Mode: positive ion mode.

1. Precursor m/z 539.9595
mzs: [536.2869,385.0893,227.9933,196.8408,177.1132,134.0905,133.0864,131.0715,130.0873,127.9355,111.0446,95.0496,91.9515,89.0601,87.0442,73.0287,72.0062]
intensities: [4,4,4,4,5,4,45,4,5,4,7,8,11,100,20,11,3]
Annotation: No formula scored well. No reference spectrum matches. The spectrum may be mixed. Eluted at 73 s. Collision energy 27.5.

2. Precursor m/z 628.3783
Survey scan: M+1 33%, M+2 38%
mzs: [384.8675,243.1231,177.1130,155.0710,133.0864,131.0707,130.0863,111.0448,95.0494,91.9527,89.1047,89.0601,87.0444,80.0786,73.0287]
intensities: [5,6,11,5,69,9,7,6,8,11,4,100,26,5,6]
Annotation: Formula candidates: C30H59ClNO10+ 0.11. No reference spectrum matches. Eluted at 85 s. Collision energy 27.5.

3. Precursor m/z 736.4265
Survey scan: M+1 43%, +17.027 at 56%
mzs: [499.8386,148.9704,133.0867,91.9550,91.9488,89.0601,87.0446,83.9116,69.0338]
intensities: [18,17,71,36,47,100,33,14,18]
ann: [null,null,"C6H13O3+",null,null,"C4H9O2+","C4H7O2+",null,"C4H5O+"]
Annotation: C32H66NO17+; most likely C32H62O17 as [M+NH4]+. No structure assigned. This scan alone may not settle the call. Confidence 0.79. Eluted at 89 s. Collision energy 27.5.

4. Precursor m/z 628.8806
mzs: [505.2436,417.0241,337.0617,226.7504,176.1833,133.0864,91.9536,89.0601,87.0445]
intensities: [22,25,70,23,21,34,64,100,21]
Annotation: No formula scored well. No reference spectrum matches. The spectrum may be mixed. Eluted at 91 s. Collision energy 27.5.

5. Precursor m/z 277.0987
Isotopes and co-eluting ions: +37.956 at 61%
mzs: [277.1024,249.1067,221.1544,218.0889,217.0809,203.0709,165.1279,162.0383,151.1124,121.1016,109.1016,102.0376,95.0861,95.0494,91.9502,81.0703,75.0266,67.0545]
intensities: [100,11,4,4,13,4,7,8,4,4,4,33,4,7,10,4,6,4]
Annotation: Formula candidates: C14H17N2O2S+ 0.11. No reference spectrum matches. Eluted at 92 s. Collision energy 27.5.

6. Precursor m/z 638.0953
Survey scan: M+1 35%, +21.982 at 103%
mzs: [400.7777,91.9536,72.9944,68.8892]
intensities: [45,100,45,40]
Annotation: Likely inorganic or metal-containing ion. Confidence 0.65. Eluted at 106 s. Collision energy 27.5.

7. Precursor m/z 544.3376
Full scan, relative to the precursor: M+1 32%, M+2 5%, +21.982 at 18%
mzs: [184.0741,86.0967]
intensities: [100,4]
ann: ["C5H15NO4P+","C5H12N+"]
Annotation: Tentatively the lipid LPC 20:4 (C28H50NO7P, [M+H]+). Confidence 0.53. Eluted at 144 s. Collision energy 27.5.

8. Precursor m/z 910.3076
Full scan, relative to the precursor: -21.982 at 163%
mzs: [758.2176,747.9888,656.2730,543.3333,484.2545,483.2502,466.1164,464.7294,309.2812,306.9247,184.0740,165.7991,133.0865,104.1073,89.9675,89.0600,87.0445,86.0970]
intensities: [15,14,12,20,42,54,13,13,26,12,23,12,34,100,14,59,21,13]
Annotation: No formula scored well. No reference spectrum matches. Eluted at 163 s. Collision energy 27.5.

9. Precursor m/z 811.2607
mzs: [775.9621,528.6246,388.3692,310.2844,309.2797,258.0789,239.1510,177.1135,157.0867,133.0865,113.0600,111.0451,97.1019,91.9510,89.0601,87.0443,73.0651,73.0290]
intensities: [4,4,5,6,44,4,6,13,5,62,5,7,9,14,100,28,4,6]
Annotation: No formula scored well. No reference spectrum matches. The spectrum may be mixed. Eluted at 188 s. Collision energy 27.5.

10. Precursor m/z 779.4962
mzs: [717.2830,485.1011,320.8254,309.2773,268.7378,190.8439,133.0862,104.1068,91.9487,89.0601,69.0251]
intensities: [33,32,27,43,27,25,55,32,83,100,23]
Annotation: No formula scored well. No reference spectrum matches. The spectrum may be mixed. Eluted at 188 s. Collision energy 27.5.

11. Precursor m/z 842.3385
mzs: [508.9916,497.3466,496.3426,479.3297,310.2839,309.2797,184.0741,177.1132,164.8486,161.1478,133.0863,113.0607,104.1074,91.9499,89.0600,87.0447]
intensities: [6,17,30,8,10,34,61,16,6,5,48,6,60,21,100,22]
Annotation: No formula scored well. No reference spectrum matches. The spectrum may be mixed. Eluted at 188 s. Collision energy 27.5.

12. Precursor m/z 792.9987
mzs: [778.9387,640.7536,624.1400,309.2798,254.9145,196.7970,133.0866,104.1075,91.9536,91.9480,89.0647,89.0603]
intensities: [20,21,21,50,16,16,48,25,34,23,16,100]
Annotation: No formula scored well. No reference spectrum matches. Eluted at 188 s. Collision energy 27.5.

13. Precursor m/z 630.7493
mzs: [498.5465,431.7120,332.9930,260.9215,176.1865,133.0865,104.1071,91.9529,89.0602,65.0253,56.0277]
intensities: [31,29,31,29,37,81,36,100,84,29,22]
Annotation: No formula scored well. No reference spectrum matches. Eluted at 194 s. Collision energy 27.5.

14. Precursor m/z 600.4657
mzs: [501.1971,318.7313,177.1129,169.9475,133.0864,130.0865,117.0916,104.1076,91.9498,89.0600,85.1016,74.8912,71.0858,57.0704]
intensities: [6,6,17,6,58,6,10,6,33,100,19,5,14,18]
ann: [null,null,"C8H17O4+",null,"C6H13O3+",null,"C6H13O2+",null,null,"C4H9O2+","C6H13+",null,"C5H11+","C4H9+"]
Annotation: [M+NH4]+ of C30H62O10; probably Polidocanol, CCCCCCCCCCCCOCCOCCOCCOCCOCCOCCOCCOCCOCCO or a near isomer. Class: Organooxygen compounds. Confidence 0.80. Eluted at 194 s. Collision energy 27.5.
Chance of each structure for C30H62O10 [M+NH4]+: Polidocanol, CCCCCCCCCCCCOCCOCCOCCOCCOCCOCCOCCOCCOCCO 0.80 | not listed 0.20

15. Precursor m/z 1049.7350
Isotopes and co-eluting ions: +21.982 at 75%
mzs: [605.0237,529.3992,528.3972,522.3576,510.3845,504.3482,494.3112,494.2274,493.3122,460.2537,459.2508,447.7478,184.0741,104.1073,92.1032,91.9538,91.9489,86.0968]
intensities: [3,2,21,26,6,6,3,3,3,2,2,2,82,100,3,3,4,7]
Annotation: No formula scored well. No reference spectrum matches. Eluted at 197 s. Collision energy 27.5.

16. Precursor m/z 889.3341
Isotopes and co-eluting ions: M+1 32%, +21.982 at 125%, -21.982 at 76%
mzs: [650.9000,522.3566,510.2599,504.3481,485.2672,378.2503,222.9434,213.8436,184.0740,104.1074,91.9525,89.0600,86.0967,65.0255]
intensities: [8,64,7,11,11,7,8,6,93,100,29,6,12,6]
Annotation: No formula scored well. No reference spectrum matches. Eluted at 200 s. Collision energy 27.5.

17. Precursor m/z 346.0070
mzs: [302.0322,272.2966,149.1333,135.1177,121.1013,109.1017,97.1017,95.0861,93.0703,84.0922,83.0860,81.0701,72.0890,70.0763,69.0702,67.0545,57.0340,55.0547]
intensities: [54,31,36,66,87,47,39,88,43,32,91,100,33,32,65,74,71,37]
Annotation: Formula candidates: C16H13BrNO3+ 0.11. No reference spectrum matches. The spectrum may be mixed. Eluted at 200 s. Collision energy 27.5.

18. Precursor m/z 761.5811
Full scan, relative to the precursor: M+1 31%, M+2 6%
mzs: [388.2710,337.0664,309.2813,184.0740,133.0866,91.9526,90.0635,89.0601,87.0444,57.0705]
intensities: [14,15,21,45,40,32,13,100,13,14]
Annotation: No formula scored well. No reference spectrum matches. Eluted at 234 s. Collision energy 27.5.

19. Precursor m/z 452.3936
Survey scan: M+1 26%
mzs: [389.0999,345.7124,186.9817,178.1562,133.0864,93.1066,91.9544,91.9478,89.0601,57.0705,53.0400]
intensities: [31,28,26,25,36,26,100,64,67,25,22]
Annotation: Best ion formula, uncertain: C24H54NO6+. Much of the strong signal is not assigned to this ion. Eluted at 248 s. Collision energy 27.5.

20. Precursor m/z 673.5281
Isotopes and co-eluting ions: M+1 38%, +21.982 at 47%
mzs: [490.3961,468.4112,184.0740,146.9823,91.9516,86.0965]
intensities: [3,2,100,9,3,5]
ann: [null,null,"C5H15NO4P+",null,null,"C5H12N+"]
Annotation: C37H74N2O6P+; most likely C37H73N2O6P as [M+H]+. No structure assigned. Class: Sphingolipids. Confidence 0.86. Eluted at 353 s. Collision energy 27.5.

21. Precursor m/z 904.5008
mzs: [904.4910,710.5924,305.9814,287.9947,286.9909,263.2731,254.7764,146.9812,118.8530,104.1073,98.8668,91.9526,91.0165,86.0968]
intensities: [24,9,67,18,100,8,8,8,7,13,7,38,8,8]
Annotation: No formula scored well. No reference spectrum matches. The spectrum may be mixed. Eluted at 480 s. Collision energy 27.5.

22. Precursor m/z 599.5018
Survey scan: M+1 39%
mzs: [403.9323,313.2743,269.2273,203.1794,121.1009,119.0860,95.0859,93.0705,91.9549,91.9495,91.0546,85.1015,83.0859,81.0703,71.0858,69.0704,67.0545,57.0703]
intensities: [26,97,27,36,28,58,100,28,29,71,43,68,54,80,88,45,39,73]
ann: [null,"C19H37O3+","C20H29+","C15H23+","C9H13+","C9H11+","C7H11+","C7H9+",null,null,"C7H7+","C6H13+","C6H11+","C6H9+","C5H11+","C5H9+","C5H7+","C4H9+"]
Annotation: Best ion formula, uncertain: C39H67O4+. Eluted at 489 s. Collision energy 27.5.

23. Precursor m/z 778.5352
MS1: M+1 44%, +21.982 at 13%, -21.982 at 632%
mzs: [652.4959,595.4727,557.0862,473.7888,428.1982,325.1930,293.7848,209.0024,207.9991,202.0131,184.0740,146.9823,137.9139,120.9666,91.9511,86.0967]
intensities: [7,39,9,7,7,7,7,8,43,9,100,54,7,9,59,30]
ann: [null,null,null,null,null,"C18H30O3P+",null,null,null,null,"C5H15NO4P+",null,null,null,null,"C5H12N+"]
Annotation: C44H77NO8P+; most likely C44H78NO9P as [M+H-H2O]+. No structure assigned. Class: Glycerophospholipids. Confidence 0.80. Eluted at 527 s. Collision energy 27.5.

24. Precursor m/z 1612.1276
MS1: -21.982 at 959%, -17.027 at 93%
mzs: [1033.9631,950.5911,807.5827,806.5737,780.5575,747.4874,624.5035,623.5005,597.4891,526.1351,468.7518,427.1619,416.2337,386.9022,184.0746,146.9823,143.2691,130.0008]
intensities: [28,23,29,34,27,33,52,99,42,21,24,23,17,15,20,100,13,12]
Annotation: Best ion formula, uncertain: C92H161N2O16P2+. Another ion of the same compound would help confirm this. Much of the strong signal is not assigned to this ion. Eluted at 566 s. Collision energy 27.5.

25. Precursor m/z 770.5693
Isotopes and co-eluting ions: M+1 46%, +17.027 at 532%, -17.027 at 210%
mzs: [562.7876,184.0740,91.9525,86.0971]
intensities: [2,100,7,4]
ann: [null,"C5H15NO4P+",null,null]
Annotation: Best ion formula, uncertain: C43H81NO8P+. Class: Glycerophospholipids. Confidence 0.89. Eluted at 571 s. Collision energy 27.5.

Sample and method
Mass spectrometer: Thermo Q Exactive Orbitrap
Run type: pooled QC
Sample: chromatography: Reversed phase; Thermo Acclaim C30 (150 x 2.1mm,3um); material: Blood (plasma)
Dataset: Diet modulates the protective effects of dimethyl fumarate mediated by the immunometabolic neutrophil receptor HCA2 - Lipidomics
